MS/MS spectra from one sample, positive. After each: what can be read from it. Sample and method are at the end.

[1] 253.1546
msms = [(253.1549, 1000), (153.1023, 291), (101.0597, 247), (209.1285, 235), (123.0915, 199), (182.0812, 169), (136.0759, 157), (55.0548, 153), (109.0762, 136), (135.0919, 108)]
Tentative composition C13H21N2O3+. A better scan would help confirm this. Estimated probability 0.75. Elutes at 28 s.

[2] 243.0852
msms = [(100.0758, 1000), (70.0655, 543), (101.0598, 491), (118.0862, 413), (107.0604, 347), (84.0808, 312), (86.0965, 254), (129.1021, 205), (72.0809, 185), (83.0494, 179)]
Low-mass fragments fit 107.0604 C6H7N2+, 101.0598 C5H9O2+, 100.0758 C5H10NO+, 84.0808 C5H10N+, 83.0494 C5H7O+, 72.0809 C4H10N+, 70.0655 C4H8N+. Elutes at 29 s.

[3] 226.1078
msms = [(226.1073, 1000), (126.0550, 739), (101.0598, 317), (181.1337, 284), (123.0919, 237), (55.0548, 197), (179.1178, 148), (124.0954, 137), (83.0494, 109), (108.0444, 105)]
Assigned ions: 126.0550 C6H8NO2+, 108.0444 C6H6NO+, 101.0598 C5H9O2+, 83.0494 C5H7O+, 55.0548 C4H7+. Likely formula C11H15NO4 ([M+H]+, ion C11H16NO4+). Estimated probability 0.76. Elutes at 30 s.
Possible structures for C11H15NO4 [M+H]+ (probability): 0.24 5-(3-hydroxy-2-methyl-4-oxo-1-pyridinyl)pentanoic acid, Cc1c(O)c(=O)ccn1CCCCC(=O)O; 0.76 something else

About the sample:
Source: Rattus norvegicus
Acquired on: Q Exactive
Preparation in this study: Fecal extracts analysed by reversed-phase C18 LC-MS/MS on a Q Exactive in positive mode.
Setting: chronic disruption of rhythms
Treatment: control diet
Material: feces
Title: ONR Primary - Rat - fecal
Tags: ONR, Stool, metabolomics, sleep, GNPS
